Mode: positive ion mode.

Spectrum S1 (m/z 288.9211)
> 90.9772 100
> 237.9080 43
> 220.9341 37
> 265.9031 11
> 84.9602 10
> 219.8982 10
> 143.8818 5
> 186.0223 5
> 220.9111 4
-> Likely inorganic or metal-containing ion. Retention time: 1.6 min.

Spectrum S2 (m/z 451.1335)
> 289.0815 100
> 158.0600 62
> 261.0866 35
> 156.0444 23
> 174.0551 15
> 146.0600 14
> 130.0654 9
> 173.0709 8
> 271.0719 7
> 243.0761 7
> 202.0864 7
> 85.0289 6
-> C20H23N2O10+; most likely C20H22N2O10 as [M+H]+. No structure assigned. Likely class: Carboxylic acids and derivatives. Retention time: 2.4 min.
Chance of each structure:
- O=C(CC(NC(=O)c1cnc2ccccc2c1)C(=O)O)OC1OC(CO)C(O)C(O)C1O as [M+H]+ (in silico), p=0.04
- O=C(O)CC(NC(=O)CC1C(=O)N(C2OC(CO)C(O)C(O)C2O)c2ccccc21)C(=O)O as [M+H-H2O]+, p=0.04
- O=C(O)CC(NC(=O)c1cnc2ccccc2c1)C(=O)OC1OC(CO)C(O)C(O)C1O as [M+H]+ (in silico), p=0.03
- other, p=0.89
Annotated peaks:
- 85.0289 C4H5O2+
- 130.0654 C9H8N+
- 146.0600 C9H8NO+
- 156.0444 C10H6NO+
- 158.0600 C10H8NO+
- 173.0709 C10H9N2O+
- 174.0551 C10H8NO2+
- 202.0864 C12H12NO2+
- 243.0761 C13H11N2O3+
- 261.0866 C13H13N2O4+
- 271.0719 C14H11N2O4+
- 289.0815 C14H13N2O5+

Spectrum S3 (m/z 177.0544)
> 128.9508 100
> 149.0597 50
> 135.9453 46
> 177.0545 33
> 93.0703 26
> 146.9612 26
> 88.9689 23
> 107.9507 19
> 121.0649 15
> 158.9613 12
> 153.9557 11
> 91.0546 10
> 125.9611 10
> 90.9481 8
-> Tentative composition C10H9O3+. Much of the strong signal is not assigned to this ion. Retention time: 1.8 min.

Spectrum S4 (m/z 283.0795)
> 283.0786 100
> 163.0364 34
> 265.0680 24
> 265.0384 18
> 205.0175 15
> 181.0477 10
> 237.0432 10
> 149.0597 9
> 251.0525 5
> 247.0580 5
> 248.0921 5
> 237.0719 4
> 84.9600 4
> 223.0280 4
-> C11H16NaO7+; most likely C11H16O7 as [M+Na]+. No structure assigned. This scan alone may not settle the call. Retention time: 2.4 min.
Annotated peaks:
- 149.0597 C9H9O2+
- 163.0364 C7H8NaO3+
- 181.0477 C7H10NaO4+
- 251.0525 C10H12NaO6+ (loss of CH4O)
- 265.0680 C11H14NaO6+ (loss of H2O)
- 283.0786 C11H16NaO7+ precursor

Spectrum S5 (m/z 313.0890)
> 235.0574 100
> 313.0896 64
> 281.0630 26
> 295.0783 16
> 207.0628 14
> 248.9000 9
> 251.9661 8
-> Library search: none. Tentative formulas, best first: C12H18NaO8+ 0.67. The first would be C12H18O8 as [M+Na]+. Under C12H18NaO8+: fragments: 295.0783 C12H16NaO7+, 281.0630 C11H14NaO7+, 235.0574 C10H12NaO5+, 207.0628 C9H12NaO4+. Neutral losses: H2O to 295.0783, CH4O to 281.0630. Retention time: 2.4 min.

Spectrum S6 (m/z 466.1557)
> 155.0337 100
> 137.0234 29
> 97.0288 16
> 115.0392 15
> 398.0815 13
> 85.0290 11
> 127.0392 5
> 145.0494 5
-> [M+NH4]+ of C18H24O13; a weak lead is O=C(O)c1ccc(OC2OC(COC3OCC(O)C(O)C3O)C(O)C(O)C2O)c(O)c1 or something close to it. Retention time: 2.4 min.
Annotated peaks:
- 85.0290 C4H5O2+
- 97.0288 C5H5O2+
- 115.0392 C5H7O3+
- 127.0392 C6H7O3+
- 137.0234 C7H5O3+
- 145.0494 C6H9O4+
- 155.0337 C7H7O4+

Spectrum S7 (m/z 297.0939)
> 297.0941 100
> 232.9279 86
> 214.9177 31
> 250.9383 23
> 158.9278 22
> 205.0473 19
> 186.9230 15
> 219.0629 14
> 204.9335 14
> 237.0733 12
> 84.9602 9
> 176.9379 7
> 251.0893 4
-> C12H18NaO7+; most likely C12H18O7 as [M+Na]+. No structure assigned. Much of the strong signal is not assigned to this ion. Retention time: 2.0 min.

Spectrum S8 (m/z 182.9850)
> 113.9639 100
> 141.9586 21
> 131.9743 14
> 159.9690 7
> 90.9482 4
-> Likely inorganic or metal-containing ion. Retention time: 2.0 min.

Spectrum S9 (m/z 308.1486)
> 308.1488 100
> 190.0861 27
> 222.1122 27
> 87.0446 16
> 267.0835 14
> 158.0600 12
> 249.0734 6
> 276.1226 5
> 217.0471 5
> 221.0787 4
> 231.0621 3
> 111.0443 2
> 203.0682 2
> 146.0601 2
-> Composition C16H22NO5+; not identified further. This scan alone may not settle the call. Retention time: 2.5 min.
Annotated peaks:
- 87.0446 C4H7O2+
- 111.0443 C6H7O2+
- 146.0601 C9H8NO+
- 158.0600 C10H8NO+
- 190.0861 C11H12NO2+
- 222.1122 C12H16NO3+ (loss of C4H6O2)
- 276.1226 C15H18NO4+ (loss of CH4O)
- 308.1488 C16H22NO5+ precursor

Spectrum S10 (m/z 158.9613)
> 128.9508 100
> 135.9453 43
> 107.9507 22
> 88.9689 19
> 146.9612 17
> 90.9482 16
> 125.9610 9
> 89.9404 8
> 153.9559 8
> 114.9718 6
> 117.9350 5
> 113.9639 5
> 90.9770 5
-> Likely inorganic or metal-containing ion. Retention time: 1.8 min.

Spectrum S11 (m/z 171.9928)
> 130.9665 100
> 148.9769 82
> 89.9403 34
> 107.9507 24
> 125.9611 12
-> Likely inorganic or metal-containing ion. Retention time: 2.3 min.

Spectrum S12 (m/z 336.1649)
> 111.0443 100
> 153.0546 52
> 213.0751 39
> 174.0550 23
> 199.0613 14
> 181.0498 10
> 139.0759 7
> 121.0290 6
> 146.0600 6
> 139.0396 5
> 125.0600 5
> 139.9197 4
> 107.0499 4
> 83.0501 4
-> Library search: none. No confident formula. Fragments with one fitting formula: 139.0759 C8H11O2+, 111.0443 C6H7O2+. Retention time: 2.6 min.

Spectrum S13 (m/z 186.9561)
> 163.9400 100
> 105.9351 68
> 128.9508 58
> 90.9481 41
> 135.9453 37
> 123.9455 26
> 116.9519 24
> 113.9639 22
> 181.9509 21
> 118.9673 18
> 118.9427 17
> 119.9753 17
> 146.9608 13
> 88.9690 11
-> Likely inorganic or metal-containing ion. Retention time: 2.3 min.

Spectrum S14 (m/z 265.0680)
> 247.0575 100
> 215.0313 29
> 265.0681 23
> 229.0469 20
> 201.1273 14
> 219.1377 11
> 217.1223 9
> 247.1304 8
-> Tentative composition C11H14NaO6+. Retention time: 2.6 min.
Chance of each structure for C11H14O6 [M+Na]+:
- COC(=O)C1=COC(O)C2C(CO)=CCC12O (in silico), p=0.11
- COC(=O)C1=COC(O)=C2C(C)(O)CCC12O, p=0.06
- COC(=O)C1=COC(O)C2C(C)=CC(O)C12O, p=0.06
- COC(=O)C1=COC(O)C2C1C=CC2(O)CO, p=0.05
- other, p=0.72
Annotated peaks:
- 247.0575 C11H12NaO5+ (loss of H2O)
- 265.0681 C11H14NaO6+ precursor

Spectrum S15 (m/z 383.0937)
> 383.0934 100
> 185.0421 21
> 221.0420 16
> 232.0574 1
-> Likely COc1cc(C(=O)OC2OC(CO)C(O)C(O)C2O)cc(O)c1OC or a close isomer (C15H20O10, [M+Na]+). Retention time: 2.4 min.
Chance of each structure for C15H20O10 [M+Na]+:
- Benzoic acid + 1O, 2MeO, O-Hex, COc1cc(C(=O)OC2OC(CO)C(O)C(O)C2O)cc(OC)c1O, p=0.11
- Glucosyringic acid, COc1cc(C(=O)O)cc(OC)c1OC1OC(CO)C(O)C(O)C1O, p=0.10
- COc1cc(C(=O)OC2OC(CO)C(O)C(O)C2O)cc(O)c1OC, p=0.05
- other, p=0.74
Annotated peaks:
- 185.0421 C6H10NaO5+
- 221.0420 C9H10NaO5+
- 383.0934 C15H20NaO10+ precursor

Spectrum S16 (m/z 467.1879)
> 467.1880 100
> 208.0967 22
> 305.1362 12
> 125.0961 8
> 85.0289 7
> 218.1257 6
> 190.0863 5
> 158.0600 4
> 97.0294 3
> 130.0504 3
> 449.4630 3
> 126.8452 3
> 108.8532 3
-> Composition C21H32NaO10+; not identified further. Another ion of the same compound would help confirm this. Retention time: 2.5 min.

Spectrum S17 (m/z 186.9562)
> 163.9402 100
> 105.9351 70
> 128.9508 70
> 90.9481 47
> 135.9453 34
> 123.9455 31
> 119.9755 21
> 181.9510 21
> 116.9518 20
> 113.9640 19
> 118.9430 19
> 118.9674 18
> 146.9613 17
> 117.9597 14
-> Likely inorganic or metal-containing ion. Retention time: 1.6 min.

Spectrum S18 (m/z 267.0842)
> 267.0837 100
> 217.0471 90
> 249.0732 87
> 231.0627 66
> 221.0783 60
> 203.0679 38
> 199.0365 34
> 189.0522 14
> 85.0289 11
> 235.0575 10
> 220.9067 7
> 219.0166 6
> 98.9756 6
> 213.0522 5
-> Tentative composition C11H16NaO6+. Another ion of the same compound would help confirm this. Retention time: 2.4 min.
Annotated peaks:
- 85.0289 C4H5O2+
- 189.0522 C9H10NaO3+ (loss of C2H6O3)
- 203.0679 C10H12NaO3+ (loss of CH2O2 + H2O)
- 221.0783 C10H14NaO4+ (loss of CH2O2)
- 235.0575 C10H12NaO5+ (loss of CH4O)
- 249.0732 C11H14NaO5+ (loss of H2O)
- 267.0837 C11H16NaO6+ precursor

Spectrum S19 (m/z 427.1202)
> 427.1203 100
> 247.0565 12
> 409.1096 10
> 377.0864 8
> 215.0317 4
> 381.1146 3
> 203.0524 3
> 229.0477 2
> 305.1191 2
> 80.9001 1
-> Composition C17H24NaO11+; not identified further. Retention time: 2.6 min.

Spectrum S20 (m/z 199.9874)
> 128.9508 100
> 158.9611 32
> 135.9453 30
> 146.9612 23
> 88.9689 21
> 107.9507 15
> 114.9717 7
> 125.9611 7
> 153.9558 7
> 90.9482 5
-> Likely inorganic or metal-containing ion. Retention time: 2.3 min.

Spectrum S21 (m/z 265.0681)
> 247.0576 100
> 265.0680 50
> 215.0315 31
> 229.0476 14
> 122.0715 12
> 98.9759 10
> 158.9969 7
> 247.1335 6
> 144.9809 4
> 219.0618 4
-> Tentative composition C11H14NaO6+. Retention time: 1.9 min.
Chance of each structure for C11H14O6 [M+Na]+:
- COC(=O)C1=COC(O)C2C(CO)=CCC12O (in silico), p=0.11
- COC(=O)C1=COC(O)=C2C(C)(O)CCC12O, p=0.06
- COC(=O)C1=COC(O)C2C(C)=CC(O)C12O, p=0.06
- COC(=O)C1=COC(O)C2C1C=CC2(O)CO, p=0.05
- other, p=0.72
Annotated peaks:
- 247.0576 C11H12NaO5+ (loss of H2O)
- 265.0680 C11H14NaO6+ precursor

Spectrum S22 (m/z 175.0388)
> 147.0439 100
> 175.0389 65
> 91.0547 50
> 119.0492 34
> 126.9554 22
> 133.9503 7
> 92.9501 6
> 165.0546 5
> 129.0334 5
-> Composition C10H7O3+; not identified further. This scan alone may not settle the call. Retention time: 2.5 min.
Annotated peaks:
- 91.0547 C7H7+ (loss of C3O3)
- 119.0492 C8H7O+ (loss of C2O2)
- 129.0334 C9H5O+ (loss of CH2O2)
- 147.0439 C9H7O2+ (loss of CO)
- 175.0389 C10H7O3+ precursor

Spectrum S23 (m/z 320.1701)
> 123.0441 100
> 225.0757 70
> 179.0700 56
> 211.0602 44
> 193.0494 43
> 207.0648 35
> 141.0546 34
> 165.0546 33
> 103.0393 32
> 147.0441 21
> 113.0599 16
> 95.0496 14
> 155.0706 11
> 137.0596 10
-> C14H26NO7+; most likely C14H22O7 as [M+NH4]+. No structure assigned. Retention time: 2.5 min.
Annotated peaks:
- 95.0496 C6H7O+
- 103.0393 C4H7O3+
- 113.0599 C6H9O2+
- 123.0441 C7H7O2+
- 137.0596 C8H9O2+
- 141.0546 C7H9O3+
- 147.0441 C9H7O2+
- 155.0706 C8H11O3+
- 165.0546 C9H9O3+
- 207.0648 C11H11O4+
- 225.0757 C11H13O5+ (loss of C3H13NO2)

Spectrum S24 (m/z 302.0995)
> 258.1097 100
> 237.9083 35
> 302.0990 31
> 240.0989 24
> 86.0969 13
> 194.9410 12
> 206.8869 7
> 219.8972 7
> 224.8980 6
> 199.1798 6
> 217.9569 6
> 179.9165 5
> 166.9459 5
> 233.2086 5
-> C14H17NNaO5+; most likely C14H17NO5 as [M+Na]+. No structure assigned. Retention time: 2.1 min.
Annotated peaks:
- 86.0969 C5H12N+
- 240.0989 C13H15NNaO2+ (loss of CH2O3)
- 258.1097 C13H17NNaO3+ (loss of CO2)
- 302.0990 C14H17NNaO5+ precursor

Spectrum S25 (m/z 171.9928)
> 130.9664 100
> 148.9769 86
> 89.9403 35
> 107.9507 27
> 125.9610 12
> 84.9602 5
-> Likely inorganic or metal-containing ion. Retention time: 1.5 min.

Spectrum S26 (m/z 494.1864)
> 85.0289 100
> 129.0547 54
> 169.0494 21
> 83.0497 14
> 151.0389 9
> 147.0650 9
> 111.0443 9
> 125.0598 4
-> [M+NH4]+ of C20H28O13; a weak lead is COc1cc(C(=O)O)ccc1OC1OC(CO)C(O)C(O)C1OC1OC(C)C(O)C(O)C1O or something close to it. Retention time: 2.5 min.
Annotated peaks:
- 83.0497 C5H7O+
- 85.0289 C4H5O2+
- 111.0443 C6H7O2+
- 125.0598 C7H9O2+
- 129.0547 C6H9O3+
- 147.0650 C6H11O4+
- 151.0389 C8H7O3+
- 169.0494 C8H9O4+

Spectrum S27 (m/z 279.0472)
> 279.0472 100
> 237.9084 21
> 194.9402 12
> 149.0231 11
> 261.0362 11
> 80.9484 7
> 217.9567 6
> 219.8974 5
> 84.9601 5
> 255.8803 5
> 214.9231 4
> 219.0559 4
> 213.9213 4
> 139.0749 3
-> Likely inorganic or metal-containing ion. Retention time: 1.8 min.

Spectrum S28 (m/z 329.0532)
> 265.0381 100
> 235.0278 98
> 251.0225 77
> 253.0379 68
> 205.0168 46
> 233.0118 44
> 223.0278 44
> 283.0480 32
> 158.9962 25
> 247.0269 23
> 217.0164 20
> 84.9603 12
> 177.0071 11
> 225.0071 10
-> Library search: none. Tentative formulas, best first: C13H14ClN2O6+ 0.51; C10H17O10S+ 0.24. The first would be C13H13ClN2O6 as [M+H]+. Under C13H14ClN2O6+: assigned ions: 283.0480 C12H12ClN2O4+, 265.0381 C12H10ClN2O3+, 253.0379 C11H10ClN2O3+, 251.0225 C11H8ClN2O3+, 247.0269 C12H8ClN2O2+, 235.0278 C11H8ClN2O2+, 233.0118 C11H6ClN2O2+, 225.0071 C9H6ClN2O3+, 223.0278 C10H8ClN2O2+, 217.0164 C11H6ClN2O+, 205.0168 C10H6ClN2O+, 177.0071 C5H6ClN2O3+, 158.9962 C5H4ClN2O2+. Neutral losses: CH2O2 to 283.0480, CH2O2 + H2O to 265.0381. Retention time: 2.4 min.

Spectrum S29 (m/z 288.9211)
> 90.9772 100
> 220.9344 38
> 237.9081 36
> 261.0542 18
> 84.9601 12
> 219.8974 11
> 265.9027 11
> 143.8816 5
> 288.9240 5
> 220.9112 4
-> Likely inorganic or metal-containing ion. Retention time: 2.1 min.

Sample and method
Organism or sample type: Stachytarpheta cayennensis
Mass spectrometer: Q Exactive
Method: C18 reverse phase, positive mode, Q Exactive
Latitude and longitude as deposited: 21.62 N, 158.02 W
Material: plant
Extract: methanol-water (4:1)
Title: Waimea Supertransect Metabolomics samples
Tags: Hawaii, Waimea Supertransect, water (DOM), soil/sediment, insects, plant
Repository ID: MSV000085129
